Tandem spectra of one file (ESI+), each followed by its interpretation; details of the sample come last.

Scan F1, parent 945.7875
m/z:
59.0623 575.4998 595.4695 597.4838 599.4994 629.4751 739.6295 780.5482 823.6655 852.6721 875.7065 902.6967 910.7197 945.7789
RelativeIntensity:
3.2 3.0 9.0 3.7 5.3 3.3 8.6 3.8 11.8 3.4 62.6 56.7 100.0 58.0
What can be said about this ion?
Best ion formula, uncertain: C57H105N2O8+. This ion alone may not settle the call. Much of the strong signal is not assigned to this ion. Retention time: 8.7 min.

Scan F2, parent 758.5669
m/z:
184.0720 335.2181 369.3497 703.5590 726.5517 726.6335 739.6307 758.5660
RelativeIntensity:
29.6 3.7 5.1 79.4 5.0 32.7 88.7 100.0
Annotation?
Fragments: 703.5590 C40H80O7P+, 369.3497 C27H45+, 184.0720 C5H15NO4P+. Best ion formula, uncertain: C42H81NO8P+. Retention time: 8.8 min.

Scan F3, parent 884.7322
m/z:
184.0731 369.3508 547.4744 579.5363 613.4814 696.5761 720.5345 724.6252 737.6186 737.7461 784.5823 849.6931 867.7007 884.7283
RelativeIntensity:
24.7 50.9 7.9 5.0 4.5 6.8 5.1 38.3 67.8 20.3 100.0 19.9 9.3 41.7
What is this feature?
Neutral losses: H2O + NH3 to 849.6931. Best ion formula, uncertain: C55H98NO7+. A better scan would help confirm this. Estimated probability 0.78. Retention time: 8.9 min.

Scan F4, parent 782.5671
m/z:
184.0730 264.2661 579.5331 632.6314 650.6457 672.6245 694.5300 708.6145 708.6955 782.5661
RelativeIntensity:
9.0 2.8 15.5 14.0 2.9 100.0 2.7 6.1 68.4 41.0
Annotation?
Main product ions: 579.5331 C37H71O4+, 184.0730 C5H15NO4P+. Best ion formula, uncertain: C44H81NO8P+. Much of the strong signal is not assigned to this ion. Retention time: 8.9 min.

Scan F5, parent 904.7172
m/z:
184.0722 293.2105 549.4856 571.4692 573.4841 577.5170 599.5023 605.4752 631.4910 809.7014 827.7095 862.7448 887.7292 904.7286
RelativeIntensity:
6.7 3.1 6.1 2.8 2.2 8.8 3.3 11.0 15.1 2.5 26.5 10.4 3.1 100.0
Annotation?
Best ion formula, uncertain: C54H99NO7P+. A better scan would help confirm this. Retention time: 9.0 min.

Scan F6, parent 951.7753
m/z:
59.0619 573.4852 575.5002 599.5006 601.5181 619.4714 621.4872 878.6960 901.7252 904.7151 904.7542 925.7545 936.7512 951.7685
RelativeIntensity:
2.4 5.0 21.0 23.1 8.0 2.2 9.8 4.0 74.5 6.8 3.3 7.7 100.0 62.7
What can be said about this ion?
Best ion formula, uncertain: C59H103N2O7+. This ion alone may not settle the call. Estimated probability 0.89. Retention time: 9.0 min.

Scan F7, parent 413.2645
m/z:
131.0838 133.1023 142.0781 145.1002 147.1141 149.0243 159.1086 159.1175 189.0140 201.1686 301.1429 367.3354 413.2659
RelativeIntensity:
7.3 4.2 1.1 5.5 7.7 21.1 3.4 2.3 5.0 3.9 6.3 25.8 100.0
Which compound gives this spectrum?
Best ion formula, uncertain: C24H38NaO4+. A better scan would help confirm this. Retention time: 9.0 min.

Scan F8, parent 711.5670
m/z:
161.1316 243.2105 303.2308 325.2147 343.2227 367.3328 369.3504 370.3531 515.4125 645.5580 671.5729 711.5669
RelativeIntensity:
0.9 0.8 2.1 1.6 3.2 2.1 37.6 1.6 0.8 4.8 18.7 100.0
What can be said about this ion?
Probably CE 20:4;O, C47H76O3, as [M+Na]+. Estimated probability 0.83. Retention time: 9.1 min.

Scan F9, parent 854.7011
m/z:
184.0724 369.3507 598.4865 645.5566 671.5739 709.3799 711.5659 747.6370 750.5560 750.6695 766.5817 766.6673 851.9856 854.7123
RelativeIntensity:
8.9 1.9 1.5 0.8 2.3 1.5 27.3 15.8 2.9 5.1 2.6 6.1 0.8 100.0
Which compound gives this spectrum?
Best ion formula, uncertain: C50H97NO7P+. A better scan would help confirm this. Estimated probability 0.64. Retention time: 9.1 min.

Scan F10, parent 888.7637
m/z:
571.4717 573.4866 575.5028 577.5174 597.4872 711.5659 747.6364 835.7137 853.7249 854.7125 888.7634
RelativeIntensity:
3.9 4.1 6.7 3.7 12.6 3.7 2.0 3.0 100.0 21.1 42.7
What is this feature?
Neutral losses: H2O + NH3 to 853.7249. Fragment formulas: 853.7249 C55H97O6+, 575.5028 C37H67O4+. C55H102NO7+; most likely C55H98O7 as [M+NH4]+. No structure assigned. Likely class: Glycerolipids. Estimated probability 0.96. Retention time: 9.1 min.

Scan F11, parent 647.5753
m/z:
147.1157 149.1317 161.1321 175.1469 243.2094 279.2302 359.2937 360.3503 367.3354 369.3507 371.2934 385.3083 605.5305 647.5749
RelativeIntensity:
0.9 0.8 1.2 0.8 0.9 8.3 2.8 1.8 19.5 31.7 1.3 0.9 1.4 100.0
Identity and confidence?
Probably CE 18:3, C45H74O2, as [M+H]+. Estimated probability 0.90. Retention time: 9.3 min.

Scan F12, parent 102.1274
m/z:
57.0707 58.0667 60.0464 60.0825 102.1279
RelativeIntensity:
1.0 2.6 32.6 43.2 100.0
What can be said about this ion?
Best ion formula, uncertain: C6H16N+. Retention time: 9.6 min.

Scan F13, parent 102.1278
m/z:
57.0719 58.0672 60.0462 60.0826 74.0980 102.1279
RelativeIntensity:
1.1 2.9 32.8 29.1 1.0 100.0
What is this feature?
Best ion formula, uncertain: C6H16N+. Retention time: 11.3 min.

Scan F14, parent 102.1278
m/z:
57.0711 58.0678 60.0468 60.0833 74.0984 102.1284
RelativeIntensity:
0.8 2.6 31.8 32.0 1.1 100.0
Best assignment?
Best ion formula, uncertain: C6H16N+. Retention time: 11.5 min.

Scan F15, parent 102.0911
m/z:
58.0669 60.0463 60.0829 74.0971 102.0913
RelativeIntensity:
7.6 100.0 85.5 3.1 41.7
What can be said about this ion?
Best ion formula, uncertain: C5H12NO+. Retention time: 12.5 min.

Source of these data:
Sample origin: Homo sapiens
Material: plasma
Dataset: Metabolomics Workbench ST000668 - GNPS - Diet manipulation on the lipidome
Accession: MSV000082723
